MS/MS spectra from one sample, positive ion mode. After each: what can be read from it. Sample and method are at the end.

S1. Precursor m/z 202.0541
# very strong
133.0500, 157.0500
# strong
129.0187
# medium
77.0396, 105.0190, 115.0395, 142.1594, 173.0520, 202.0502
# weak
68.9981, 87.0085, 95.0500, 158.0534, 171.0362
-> By mass alone: 115.0395 C5H7O3+. It comes off at 9.0 min.

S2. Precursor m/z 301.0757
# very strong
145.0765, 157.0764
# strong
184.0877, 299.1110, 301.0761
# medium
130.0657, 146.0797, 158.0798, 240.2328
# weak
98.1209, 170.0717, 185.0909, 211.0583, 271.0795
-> Best ion formula, uncertain: C18H15NaOP+. This ion alone may not settle the call. It comes off at 9.2 min.

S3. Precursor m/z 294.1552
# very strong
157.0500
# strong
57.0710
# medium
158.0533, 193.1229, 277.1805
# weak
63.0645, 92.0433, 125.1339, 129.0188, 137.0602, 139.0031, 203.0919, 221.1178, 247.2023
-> [M+NH4]+ of C12H20O7; best candidate, uncertain: Triethyl citrate, CCOC(=O)CC(O)(CC(=O)OCC)C(=O)OCC. (p = 0.63). It comes off at 9.3 min.
Chance of each structure for C12H20O7 [M+NH4]+: Triethyl citrate, CCOC(=O)CC(O)(CC(=O)OCC)C(=O)OCC 0.63; none of these 0.37
Annotated peaks: 57.0710 C4H9+

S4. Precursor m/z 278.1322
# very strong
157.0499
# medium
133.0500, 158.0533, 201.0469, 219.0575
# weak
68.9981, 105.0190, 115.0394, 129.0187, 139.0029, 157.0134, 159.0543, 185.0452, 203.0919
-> Likely Triethyl citrate, CCOC(=O)CC(O)(CC(=O)OCC)C(=O)OCC (C12H20O7, [M+H]+). What was isolated is the M+1 isotope of that ion. (p = 0.81). It comes off at 9.3 min.

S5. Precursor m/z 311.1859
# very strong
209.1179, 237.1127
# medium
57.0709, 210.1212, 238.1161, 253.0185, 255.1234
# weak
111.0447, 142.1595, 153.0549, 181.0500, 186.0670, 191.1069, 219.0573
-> Likely formula C17H26O5 ([M+H]+, ion C17H27O5+). (p = 0.81). It comes off at 9.5 min.
Annotated peaks: 57.0709 C4H9+; 153.0549 C8H9O3+; 181.0500 C9H9O4+; 209.1179 C12H17O3+; 237.1127 C13H17O4+; 255.1234 C13H19O5+

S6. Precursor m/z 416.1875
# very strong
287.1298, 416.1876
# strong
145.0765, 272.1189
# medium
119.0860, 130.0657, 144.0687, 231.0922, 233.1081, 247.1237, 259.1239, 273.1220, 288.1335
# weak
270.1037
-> By mass alone: 145.0765 C9H9N2+, 130.0657 C9H8N+, 119.0860 C9H11+. Commonly read as 130.0657 (indole methylene), though other structures fit. It comes off at 9.5 min.

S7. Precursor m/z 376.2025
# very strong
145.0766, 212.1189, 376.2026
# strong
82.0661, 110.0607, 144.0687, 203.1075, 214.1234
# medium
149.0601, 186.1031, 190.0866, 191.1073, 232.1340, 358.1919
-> Ranked ion formulas (unconfirmed): C15H30N5O4S+ 0.72; C23H26N3O2+ 0.28. The first would be C15H29N5O4S as [M+H]+. If C15H30N5O4S+: assigned ions: 358.1919 C15H28N5O3S+, 191.1073 C12H15O2+, 190.0866 C11H12NO2+, 186.1031 C11H12N3+, 149.0601 C9H9O2+, 145.0766 C9H9N2+, 110.0607 C6H8NO+, 82.0661 C5H8N+. Neutral losses: H2O to 358.1919. It comes off at 9.5 min.

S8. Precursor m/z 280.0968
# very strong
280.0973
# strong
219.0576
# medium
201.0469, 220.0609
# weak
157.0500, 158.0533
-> Best ion formula, uncertain: C18H16OP+. What was isolated is the M+1 isotope of that ion. It comes off at 9.5 min.

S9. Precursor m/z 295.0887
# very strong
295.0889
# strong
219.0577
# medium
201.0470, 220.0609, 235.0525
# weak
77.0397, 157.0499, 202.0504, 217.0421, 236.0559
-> Likely O=P(Oc1ccccc1)(c1ccccc1)c1ccccc1 (C18H15O2P, [M+H]+). Class: Benzene and substituted derivatives. (p = 0.74). It comes off at 9.6 min.
Chance of each structure for C18H15O2P [M+H]+: O=P(Oc1ccccc1)(c1ccccc1)c1ccccc1 0.74; none of these 0.26
Annotated peaks: 219.0577 C12H12O2P+; 295.0889 precursor

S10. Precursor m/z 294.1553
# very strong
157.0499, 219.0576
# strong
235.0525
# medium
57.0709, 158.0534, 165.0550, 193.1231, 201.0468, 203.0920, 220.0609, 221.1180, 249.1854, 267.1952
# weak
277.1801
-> The ion is C12H24NO7+. Much of the strong signal is not assigned to this ion. It comes off at 9.6 min.

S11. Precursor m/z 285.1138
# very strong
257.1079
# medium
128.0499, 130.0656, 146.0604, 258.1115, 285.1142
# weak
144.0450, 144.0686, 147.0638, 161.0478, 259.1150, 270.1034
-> Best ion formula, uncertain: C18H13N4+. It comes off at 9.7 min.

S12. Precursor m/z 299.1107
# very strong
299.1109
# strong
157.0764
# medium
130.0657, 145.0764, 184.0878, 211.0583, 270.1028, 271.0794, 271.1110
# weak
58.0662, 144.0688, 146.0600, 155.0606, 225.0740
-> Best ion formula, uncertain: C12H20NaO7+. It comes off at 9.7 min.

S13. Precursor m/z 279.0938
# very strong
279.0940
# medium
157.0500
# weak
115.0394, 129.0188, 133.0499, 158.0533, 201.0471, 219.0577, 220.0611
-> Best ion formula, uncertain: C18H16OP+. It comes off at 9.7 min.

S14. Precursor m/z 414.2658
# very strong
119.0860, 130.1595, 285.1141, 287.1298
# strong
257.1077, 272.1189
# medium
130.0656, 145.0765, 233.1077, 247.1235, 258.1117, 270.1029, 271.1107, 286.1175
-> By mass alone: 145.0765 C9H9N2+, 130.1595 C8H20N+, 130.0656 C9H8N+, 119.0860 C9H11+. It comes off at 9.7 min.

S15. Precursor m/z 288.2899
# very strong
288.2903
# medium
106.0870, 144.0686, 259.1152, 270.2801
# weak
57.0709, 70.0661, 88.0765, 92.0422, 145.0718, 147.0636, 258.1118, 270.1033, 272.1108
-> Neutral losses: H2O to 270.2801. By mass alone: 106.0870 C4H12NO2+, 88.0765 C4H10NO+. It comes off at 9.8 min.

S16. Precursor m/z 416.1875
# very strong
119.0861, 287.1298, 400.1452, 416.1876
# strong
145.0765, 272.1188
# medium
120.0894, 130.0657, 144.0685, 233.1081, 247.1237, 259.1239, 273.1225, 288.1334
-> By mass alone: 145.0765 C9H9N2+, 130.0657 C9H8N+, 119.0861 C9H11+. Commonly read as 130.0657 (indole methylene), though other structures fit. It comes off at 9.8 min.

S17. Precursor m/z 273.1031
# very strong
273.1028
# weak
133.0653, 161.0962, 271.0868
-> The ion is C18H13N2O+. A better scan would help confirm this. It comes off at 9.9 min.

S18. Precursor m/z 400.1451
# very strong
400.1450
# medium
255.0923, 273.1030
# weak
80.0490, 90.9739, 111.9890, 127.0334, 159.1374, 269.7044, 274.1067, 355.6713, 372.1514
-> Neutral losses: CO to 372.1514. It comes off at 10.0 min.

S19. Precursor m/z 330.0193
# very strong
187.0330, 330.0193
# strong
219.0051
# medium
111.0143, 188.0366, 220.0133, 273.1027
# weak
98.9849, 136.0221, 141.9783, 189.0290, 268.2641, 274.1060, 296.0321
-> Best ion formula, uncertain: C15H12N3S3+. (p = 0.66). It comes off at 10.0 min.
Annotated peaks: 187.0330 C10H7N2S+; 219.0051 C10H7N2S2+; 220.0133 C10H8N2S2+•; 296.0321 C15H10N3S2+; 330.0193 precursor

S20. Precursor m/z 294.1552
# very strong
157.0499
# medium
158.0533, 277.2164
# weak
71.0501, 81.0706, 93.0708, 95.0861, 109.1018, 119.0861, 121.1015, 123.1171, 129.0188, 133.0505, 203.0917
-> Likely Triethyl citrate, CCOC(=O)CC(O)(CC(=O)OCC)C(=O)OCC (C12H20O7, [M+NH4]+). (p = 0.89). It comes off at 10.0 min.
Chance of each structure for C12H20O7 [M+NH4]+: Triethyl citrate, CCOC(=O)CC(O)(CC(=O)OCC)C(=O)OCC 0.89; none of these 0.11
Annotated peaks: 81.0706 C6H9+; 203.0917 C9H15O5+

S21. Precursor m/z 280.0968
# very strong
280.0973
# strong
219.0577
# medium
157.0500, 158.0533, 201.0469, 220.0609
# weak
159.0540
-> Best ion formula, uncertain: C18H16OP+. What was isolated is the M+1 isotope of that ion. It comes off at 10.1 min.

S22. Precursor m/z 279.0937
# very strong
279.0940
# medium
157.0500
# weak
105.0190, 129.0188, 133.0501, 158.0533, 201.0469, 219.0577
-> Best ion formula, uncertain: C18H16OP+. It comes off at 10.1 min.

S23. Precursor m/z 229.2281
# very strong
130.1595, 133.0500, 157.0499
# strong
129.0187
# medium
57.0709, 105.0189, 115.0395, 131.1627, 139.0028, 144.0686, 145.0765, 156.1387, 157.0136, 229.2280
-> Likely formula C13H28N2O ([M+H]+, ion C13H29N2O+). Much of the strong signal is not assigned to this ion. It comes off at 10.2 min.

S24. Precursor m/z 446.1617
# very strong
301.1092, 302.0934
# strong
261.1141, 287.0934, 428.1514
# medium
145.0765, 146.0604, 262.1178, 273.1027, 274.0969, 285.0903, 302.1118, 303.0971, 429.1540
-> Ranked ion formulas (unconfirmed): C19H24N7O4S+ 0.09. Neutral losses: H2O to 428.1514. By mass alone: 145.0765 C9H9N2+. It comes off at 10.3 min.

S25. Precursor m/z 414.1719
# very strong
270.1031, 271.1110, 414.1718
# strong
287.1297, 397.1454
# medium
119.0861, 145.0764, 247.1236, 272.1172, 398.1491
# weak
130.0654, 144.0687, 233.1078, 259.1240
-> Ranked ion formulas (unconfirmed): C24H26ClN3Na+ 0.54. The first would be C24H26ClN3 as [M+Na]+. If C24H26ClN3Na+: fragment formulas: 397.1454 C24H23ClN2Na+, 287.1297 C15H21ClN2Na+, 145.0764 C9H9N2+, 130.0654 C9H8N+, 119.0861 C9H11+. Neutral losses: NH3 to 397.1454. It comes off at 10.3 min.

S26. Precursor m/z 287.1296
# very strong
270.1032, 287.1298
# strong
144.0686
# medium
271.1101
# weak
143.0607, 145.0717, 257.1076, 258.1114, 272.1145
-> Best ion formula, uncertain: C18H15N4+. (p = 0.67). It comes off at 10.3 min.
Chance of each structure for C18H14N4 [M+H]+: Nc1ccc(-c2ccc(N)c3cccnc23)c2ncccc12 (in silico) 0.11; none of these 0.89
Annotated peaks: 144.0686 C9H8N2+•; 270.1032 C18H12N3+; 287.1298 precursor

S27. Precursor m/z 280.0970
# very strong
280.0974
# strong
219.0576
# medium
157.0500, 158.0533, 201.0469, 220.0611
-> Best ion formula, uncertain: C18H16OP+. What was isolated is the M+1 isotope of that ion. It comes off at 10.4 min.

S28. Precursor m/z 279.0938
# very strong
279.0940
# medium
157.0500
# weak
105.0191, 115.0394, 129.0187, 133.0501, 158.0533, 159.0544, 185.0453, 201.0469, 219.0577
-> Best ion formula, uncertain: C18H16OP+. It comes off at 10.4 min.

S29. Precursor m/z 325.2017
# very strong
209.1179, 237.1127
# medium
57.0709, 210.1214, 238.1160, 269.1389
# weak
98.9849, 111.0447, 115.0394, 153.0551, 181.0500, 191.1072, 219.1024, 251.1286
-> Likely formula C18H28O5 ([M+H]+, ion C18H29O5+). (p = 0.82). It comes off at 10.5 min.
Annotated peaks: 57.0709 C4H9+; 153.0551 C8H9O3+; 181.0500 C9H9O4+; 209.1179 C12H17O3+; 237.1127 C13H17O4+; 269.1389 C14H21O5+

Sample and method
Sample origin: Homo sapiens
Acquired on: Q Exactive
Sample metadata: material: cultured cells; treatment: Butyrate; time: 1 h
Data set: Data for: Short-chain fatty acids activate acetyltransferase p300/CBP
